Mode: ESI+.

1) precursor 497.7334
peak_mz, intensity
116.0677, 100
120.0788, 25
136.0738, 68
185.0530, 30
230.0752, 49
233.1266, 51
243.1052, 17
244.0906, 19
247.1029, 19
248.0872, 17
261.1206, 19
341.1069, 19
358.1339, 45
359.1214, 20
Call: No annotation. It comes off at 4.5 min.

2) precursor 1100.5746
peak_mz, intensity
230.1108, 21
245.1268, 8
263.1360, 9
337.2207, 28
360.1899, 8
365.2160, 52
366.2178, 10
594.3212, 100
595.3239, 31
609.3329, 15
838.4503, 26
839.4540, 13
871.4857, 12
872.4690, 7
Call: The ion is C55H78N11O13+. Class: Carboxylic acids and derivatives. It comes off at 4.6 min.
Peaks: 245.1268: C14H17N2O2+

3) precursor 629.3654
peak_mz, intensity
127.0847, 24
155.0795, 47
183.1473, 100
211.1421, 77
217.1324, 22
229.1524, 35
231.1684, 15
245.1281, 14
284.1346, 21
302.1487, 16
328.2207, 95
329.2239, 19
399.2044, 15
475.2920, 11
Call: [M+H]+ of C32H48N6O7; a weak lead is CCC(C)C(NC(=O)C1CCCN1C(=O)C(Cc1ccccc1)NC(=O)C1CCCN1C(=O)CN)C(=O)NC(C(=O)O)C(C)C or something close to it. It comes off at 4.7 min.
Peaks: 328.2207: C16H30N3O4+; 302.1487: C16H20N3O3+; 284.1346: C11H18N5O4+; 245.1281: C14H17N2O2+; 231.1684: C11H23N2O3+; 229.1524: C11H21N2O3+; 217.1324: C13H17N2O+; 211.1421: C11H19N2O2+; 183.1473: C10H19N2O+
Ranked candidates for C32H48N6O7 [M+H]+: CCC(C)C(NC(=O)C1CCCN1C(=O)C(Cc1ccccc1)NC(=O)C1CCCN1C(=O)CN)C(=O)NC(C(=O)O)C(C)C, p=0.42; CC(C)CC(NC(=O)C1CCCN1C(=O)C(Cc1ccccc1)NC(=O)C1CCCN1C(=O)CN)C(=O)NC(C(=O)O)C(C)C (in silico), p=0.07; not listed, p=0.51

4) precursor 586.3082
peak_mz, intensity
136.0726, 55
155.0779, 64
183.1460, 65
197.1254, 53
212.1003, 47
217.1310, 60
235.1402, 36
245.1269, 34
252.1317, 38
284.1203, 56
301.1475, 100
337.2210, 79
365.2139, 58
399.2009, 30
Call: Ion formula probably C26H44N5O10+. This spectrum alone may not be enough to confirm it. It comes off at 4.7 min.
Peaks: 399.2009: C20H31O8+; 252.1317: C12H18N3O3+; 245.1269: C14H17N2O2+; 212.1003: C9H14N3O3+

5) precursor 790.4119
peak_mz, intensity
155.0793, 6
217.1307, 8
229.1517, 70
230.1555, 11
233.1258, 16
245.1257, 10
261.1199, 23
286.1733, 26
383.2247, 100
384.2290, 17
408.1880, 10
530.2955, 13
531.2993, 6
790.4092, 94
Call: Likely CCC(C)C(NC(=O)C1CCCN1C(=O)CNC(=O)C1CCCN1C(=O)C(Cc1ccccc1)NC(=O)C1CCCN1C(=O)C(N)Cc1ccc(O)cc1)C(=O)O or a close isomer (C41H55N7O9, [M+H]+). It comes off at 4.7 min.
Ranked candidates for C41H55N7O9 [M+H]+: CCC(C)C(NC(=O)C1CCCN1C(=O)CNC(=O)C1CCCN1C(=O)C(Cc1ccccc1)NC(=O)C1CCCN1C(=O)C(N)Cc1ccc(O)cc1)C(=O)O, p=0.71; not listed, p=0.29

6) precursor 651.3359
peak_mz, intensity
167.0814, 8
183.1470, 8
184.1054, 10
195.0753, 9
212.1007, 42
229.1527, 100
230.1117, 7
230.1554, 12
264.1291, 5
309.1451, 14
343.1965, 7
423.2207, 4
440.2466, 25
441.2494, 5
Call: C30H47N6O10+; most likely C30H46N6O10 as [M+H]+. No structure assigned. This scan alone may not settle the call. It comes off at 4.8 min.
Peaks: 264.1291: C8H18N5O5+; 230.1117: C9H16N3O4+; 229.1527: C11H21N2O3+; 195.0753: C9H11N2O3+; 167.0814: C8H11N2O2+

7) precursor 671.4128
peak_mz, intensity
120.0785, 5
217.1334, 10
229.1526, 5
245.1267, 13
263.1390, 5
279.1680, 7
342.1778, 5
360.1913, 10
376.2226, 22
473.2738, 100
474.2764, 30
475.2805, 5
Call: [M+H]+ of C35H54N6O7; a weak lead is CC(C)CC(NC(=O)C(Cc1ccccc1)NC(=O)C1CCCN1C(=O)C1CCCN1C(=O)C(NC(=O)C(N)C(C)C)C(C)C)C(=O)O or something close to it. It comes off at 4.9 min.
Peaks: 473.2738: C25H37N4O5+; 279.1680: C15H23N2O3+; 263.1390: C14H19N2O3+; 245.1267: C14H17N2O2+; 229.1526: C11H21N2O3+; 217.1334: C13H17N2O+
Ranked candidates for C35H54N6O7 [M+H]+: CC(C)CC(NC(=O)C(Cc1ccccc1)NC(=O)C1CCCN1C(=O)C1CCCN1C(=O)C(NC(=O)C(N)C(C)C)C(C)C)C(=O)O, p=0.58; CCC(C)C(NC(=O)C(Cc1ccccc1)NC(=O)C1CCCN1C(=O)C1CCCN1C(=O)C(NC(=O)C(N)C(C)C)C(C)C)C(=O)O (in silico), p=0.05; not listed, p=0.37

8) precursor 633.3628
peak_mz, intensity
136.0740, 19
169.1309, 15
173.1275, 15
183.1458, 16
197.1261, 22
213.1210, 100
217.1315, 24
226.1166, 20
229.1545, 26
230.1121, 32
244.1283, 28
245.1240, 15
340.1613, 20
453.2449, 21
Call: Ion formula probably C31H49N6O8+. This spectrum alone may not be enough to confirm it. It comes off at 4.9 min.
Peaks: 245.1240: C9H17N4O4+; 244.1283: C10H18N3O4+; 230.1121: C9H16N3O4+; 229.1545: C11H21N2O3+; 226.1166: C10H16N3O3+; 217.1315: C13H17N2O+; 173.1275: C8H17N2O2+

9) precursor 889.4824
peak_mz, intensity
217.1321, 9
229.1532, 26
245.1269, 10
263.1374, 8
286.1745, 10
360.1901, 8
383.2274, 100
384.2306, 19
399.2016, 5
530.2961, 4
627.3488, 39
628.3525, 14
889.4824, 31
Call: [M+H]+ of C46H64N8O10; a weak lead is CCC(C)C(NC(=O)C1CCCN1C(=O)CNC(=O)C1CCCN1C(=O)C(Cc1ccccc1)NC(=O)C1CCCN1C(=O)C(Cc1ccc(O)cc1)NC(=O)C(N)C(C)C)C(=O)O or something close to it. Class: Carboxylic acids and derivatives. It comes off at 4.9 min.
Peaks: 889.4824: precursor; 263.1374: C14H19N2O3+; 245.1269: C14H17N2O2+; 229.1532: C11H21N2O3+; 217.1321: C13H17N2O+
Ranked candidates for C46H64N8O10 [M+H]+: CCC(C)C(NC(=O)C1CCCN1C(=O)CNC(=O)C1CCCN1C(=O)C(Cc1ccccc1)NC(=O)C1CCCN1C(=O)C(Cc1ccc(O)cc1)NC(=O)C(N)C(C)C)C(=O)O, p=0.38; not listed, p=0.62

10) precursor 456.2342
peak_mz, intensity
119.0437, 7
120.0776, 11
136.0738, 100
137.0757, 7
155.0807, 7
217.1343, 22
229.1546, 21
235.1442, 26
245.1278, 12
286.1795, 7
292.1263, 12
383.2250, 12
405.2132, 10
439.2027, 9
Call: Tentative formulas, best first: C21H34N3O8+ 0.17. It comes off at 4.9 min.

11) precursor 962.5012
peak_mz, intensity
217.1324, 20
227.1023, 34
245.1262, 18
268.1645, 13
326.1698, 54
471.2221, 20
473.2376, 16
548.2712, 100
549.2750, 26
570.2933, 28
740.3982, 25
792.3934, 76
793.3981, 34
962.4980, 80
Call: C48H68N9O12+; most likely C48H67N9O12 as [M+H]+. No structure assigned. It comes off at 5.0 min.
Peaks: 962.4980: precursor; 268.1645: C13H22N3O3+; 217.1324: C13H17N2O+
Ranked candidates for C48H67N9O12 [M+H]+: CC(NC(=O)C(N)C(C)C)C(=O)N1CCCC1C(=O)NC(Cc1ccccc1)C(=O)N1CCCC1C(=O)NC(CCC(=O)O)C(=O)NC(C(=O)NC(Cc1ccccc1)C(=O)NCC(=O)O)C(C)C (in silico), p=0.14; not listed, p=0.86

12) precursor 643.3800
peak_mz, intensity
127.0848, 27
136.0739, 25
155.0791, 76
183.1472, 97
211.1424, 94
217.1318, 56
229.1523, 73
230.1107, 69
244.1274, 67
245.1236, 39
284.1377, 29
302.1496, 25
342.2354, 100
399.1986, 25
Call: C33H51N6O7+; most likely C33H50N6O7 as [M+H]+. No structure assigned. It comes off at 5.0 min.
Peaks: 302.1496: C16H20N3O3+; 284.1377: C16H18N3O2+; 245.1236: C9H17N4O4+; 244.1274: C10H18N3O4+; 229.1523: C11H21N2O3+; 217.1318: C13H17N2O+; 211.1424: C11H19N2O2+; 183.1472: C10H19N2O+
Ranked candidates for C33H50N6O7 [M+H]+: CCC(C)C(NC(=O)C(NC(=O)C1CCCN1C(=O)C(Cc1ccccc1)NC(=O)C1CCCN1C(=O)CN)C(C)CC)C(=O)O, p=0.09; CCC(C)C(NC(=O)C1CCCN1C(=O)C(Cc1ccccc1)NC(=O)C1CCCN1C(=O)CN)C(=O)NC(CC(C)C)C(=O)O, p=0.03; not listed, p=0.88

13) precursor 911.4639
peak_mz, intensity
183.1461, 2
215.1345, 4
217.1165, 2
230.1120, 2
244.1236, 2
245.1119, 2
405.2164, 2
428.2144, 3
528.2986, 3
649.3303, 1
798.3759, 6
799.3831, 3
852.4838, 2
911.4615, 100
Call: C46H64N8NaO10+; most likely C46H64N8O10 as [M+Na]+. No structure assigned. Class: Carboxylic acids and derivatives. Another ion of the same compound would help confirm this. It comes off at 5.1 min.
Peaks: 911.4615: precursor; 183.1461: C8H20N2NaO+

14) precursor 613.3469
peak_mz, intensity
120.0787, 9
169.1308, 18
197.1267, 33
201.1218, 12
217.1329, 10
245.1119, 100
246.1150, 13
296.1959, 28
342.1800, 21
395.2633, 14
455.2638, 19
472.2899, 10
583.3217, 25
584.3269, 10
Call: Ion formula probably C29H49N4O10+. It comes off at 5.1 min.
Peaks: 472.2899: C24H42NO8+; 455.2638: C24H39O8+; 296.1959: C15H26N3O3+; 245.1119: C10H17N2O5+; 217.1329: C13H17N2O+; 201.1218: C9H17N2O3+; 197.1267: C10H17N2O2+

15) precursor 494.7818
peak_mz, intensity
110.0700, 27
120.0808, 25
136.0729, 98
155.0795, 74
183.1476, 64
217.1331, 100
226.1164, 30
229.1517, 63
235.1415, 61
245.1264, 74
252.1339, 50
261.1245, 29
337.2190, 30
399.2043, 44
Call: Low-mass fragments fit 120.0808 C8H10N+. Possible markers: 120.0808 (phenylalanine immonium). It comes off at 5.2 min.

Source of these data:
Organism or sample type: Staphylococcus aureus
MS platform: impact
Study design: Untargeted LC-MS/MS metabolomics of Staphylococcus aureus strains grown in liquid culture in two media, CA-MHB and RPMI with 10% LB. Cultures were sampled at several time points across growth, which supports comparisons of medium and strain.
Medium: CA-MHB
Strain: LAC
Method: positive polarity, MS2
Time: 2.0 h
Data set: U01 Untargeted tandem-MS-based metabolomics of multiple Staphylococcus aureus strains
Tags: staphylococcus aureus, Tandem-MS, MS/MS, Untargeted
